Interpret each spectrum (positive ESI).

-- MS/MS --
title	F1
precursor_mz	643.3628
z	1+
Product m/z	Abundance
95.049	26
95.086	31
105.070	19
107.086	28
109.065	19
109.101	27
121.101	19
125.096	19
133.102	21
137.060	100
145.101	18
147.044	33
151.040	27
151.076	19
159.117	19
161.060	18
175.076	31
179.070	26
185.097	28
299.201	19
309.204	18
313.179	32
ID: By mass alone: 125.096 C8H13O+, 109.101 C8H13+, 109.065 C7H9O+, 107.086 C8H11+, 105.070 C8H9+, 95.086 C7H11+. Tentative formulas, best first: C40H51O7+ (100% of fragment height). Observed at 3.3 min.

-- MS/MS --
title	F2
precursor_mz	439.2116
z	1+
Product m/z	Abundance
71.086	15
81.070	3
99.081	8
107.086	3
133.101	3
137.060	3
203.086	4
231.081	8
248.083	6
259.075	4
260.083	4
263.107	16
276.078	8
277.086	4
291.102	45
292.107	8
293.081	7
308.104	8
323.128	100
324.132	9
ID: Likely formula C26H30O6 ([M+H]+, ion C26H31O6+). (p = 0.75). Observed at 3.3 min.
Annotated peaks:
  323.128 C20H19O4+
  293.081 C18H13O4+
  291.102 C19H15O3+
  263.107 C18H15O2+
  231.081 C17H11O+
  99.081 C6H11O+
  71.086 C5H11+

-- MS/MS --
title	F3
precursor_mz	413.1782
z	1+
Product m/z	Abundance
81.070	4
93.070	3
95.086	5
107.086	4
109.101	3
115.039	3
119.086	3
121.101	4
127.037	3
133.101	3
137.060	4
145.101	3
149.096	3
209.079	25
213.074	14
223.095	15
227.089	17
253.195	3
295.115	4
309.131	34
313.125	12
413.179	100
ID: Likely formula C18H30O9 ([M+Na]+, ion C18H30NaO9+). (p = 0.86). Observed at 3.3 min.
Annotated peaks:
  413.179 precursor
  313.125 C13H22NaO7+
  309.131 C14H22NaO6+
  295.115 C13H20NaO6+
  227.089 C9H16NaO5+
  223.095 C10H16NaO4+
  213.074 C8H14NaO5+
  209.079 C9H14NaO4+
  149.096 C10H13O+
  137.060 C8H9O2+
  127.037 C4H8NaO3+
  119.086 C9H11+
  115.039 C5H7O3+
  109.101 C8H13+
  107.086 C8H11+
  95.086 C7H11+
  93.070 C7H9+
  81.070 C6H9+

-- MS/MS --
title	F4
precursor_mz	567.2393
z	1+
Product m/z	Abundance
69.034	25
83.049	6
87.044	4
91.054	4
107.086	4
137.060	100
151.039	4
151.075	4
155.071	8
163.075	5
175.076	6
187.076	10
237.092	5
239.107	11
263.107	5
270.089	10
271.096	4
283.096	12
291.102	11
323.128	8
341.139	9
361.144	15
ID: Tentative formulas, best first: C23H39N2O14+ (95% of fragment height); C35H35O7+ (100% of fragment height). Under C23H39N2O14+: assigned ions: 361.144 C11H25N2O11+, 341.139 C20H21O5+, 291.102 C19H15O3+, 283.096 C17H15O4+, 271.096 C16H15O4+, 263.107 C18H15O2+, 239.107 C16H15O2+, 237.092 C16H13O2+, 187.076 C12H11O2+, 175.076 C11H11O2+, 163.075 C10H11O2+, 155.071 C8H11O3+, 151.075 C9H11O2+, 151.039 C8H7O3+, 137.060 C8H9O2+, 83.049 C5H7O+, 69.034 C4H5O+. Observed at 3.4 min.

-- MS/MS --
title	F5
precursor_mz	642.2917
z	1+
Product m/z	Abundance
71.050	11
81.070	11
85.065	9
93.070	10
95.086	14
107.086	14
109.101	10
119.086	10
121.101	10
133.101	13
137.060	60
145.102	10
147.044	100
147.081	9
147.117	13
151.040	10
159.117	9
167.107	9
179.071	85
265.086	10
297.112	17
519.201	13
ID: By mass alone: 167.107 C10H15O2+, 119.086 C9H11+, 109.101 C8H13+, 107.086 C8H11+, 95.086 C7H11+, 93.070 C7H9+, 85.065 C5H9O+, 81.070 C6H9+, 71.050 C4H7O+. Tentative formulas, best first: C34H44NO11+ (96% of fragment height). Observed at 3.5 min.

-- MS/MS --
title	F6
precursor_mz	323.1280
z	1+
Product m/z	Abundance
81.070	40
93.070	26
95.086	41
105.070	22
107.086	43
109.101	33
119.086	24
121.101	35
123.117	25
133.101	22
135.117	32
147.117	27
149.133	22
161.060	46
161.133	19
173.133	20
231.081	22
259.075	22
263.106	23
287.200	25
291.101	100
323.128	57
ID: Tentative composition C20H19O4+. (p = 0.62). Observed at 3.5 min.
Annotated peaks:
  323.128 precursor
  291.101 C19H15O3+ (loss of CH4O)
  263.106 C18H15O2+ (loss of C2H4O2)
  259.075 C18H11O2+ (loss of C2H8O2)
  231.081 C17H11O+ (loss of C3H8O3)
  161.060 C10H9O2+
  119.086 C9H11+
  109.101 C8H13+
  107.086 C8H11+
  105.070 C8H9+
  95.086 C7H11+
  93.070 C7H9+
  81.070 C6H9+

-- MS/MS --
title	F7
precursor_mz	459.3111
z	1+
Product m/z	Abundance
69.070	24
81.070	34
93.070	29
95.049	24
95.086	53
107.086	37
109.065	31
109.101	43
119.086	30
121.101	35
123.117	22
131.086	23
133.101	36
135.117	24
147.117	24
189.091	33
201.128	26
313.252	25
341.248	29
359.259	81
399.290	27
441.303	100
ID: Composition C28H43O5+; not identified further. (p = 0.99). Observed at 3.5 min.
Annotated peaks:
  399.290 C26H39O3+ (loss of C2H4O2)
  359.259 C23H35O3+
  341.248 C23H33O2+
  313.252 C22H33O+
  201.128 C14H17O+
  189.091 C12H13O2+
  119.086 C9H11+
  109.101 C8H13+
  109.065 C7H9O+
  107.086 C8H11+
  95.086 C7H11+
  95.049 C6H7O+
  93.070 C7H9+
  81.070 C6H9+
  69.070 C5H9+

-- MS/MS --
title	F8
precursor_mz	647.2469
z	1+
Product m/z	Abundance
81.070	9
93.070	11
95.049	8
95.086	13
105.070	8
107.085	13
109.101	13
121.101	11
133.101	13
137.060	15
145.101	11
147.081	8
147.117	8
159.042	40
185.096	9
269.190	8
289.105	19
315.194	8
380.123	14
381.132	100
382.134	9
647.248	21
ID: By mass alone: 109.101 C8H13+, 107.085 C8H11+, 105.070 C8H9+, 95.086 C7H11+, 95.049 C6H7O+, 93.070 C7H9+, 81.070 C6H9+. Tentative formulas, best first: C34H40NaO11+ (96% of fragment height). Observed at 3.5 min.

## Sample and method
Source given for the study: environmental samples
MS platform: Q Exactive
Preparation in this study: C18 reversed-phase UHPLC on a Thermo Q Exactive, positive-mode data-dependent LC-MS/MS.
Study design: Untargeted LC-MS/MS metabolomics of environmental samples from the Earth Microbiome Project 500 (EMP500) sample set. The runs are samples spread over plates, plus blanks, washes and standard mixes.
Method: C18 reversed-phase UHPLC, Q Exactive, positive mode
Project: EMP 500 Metabolomics
Repository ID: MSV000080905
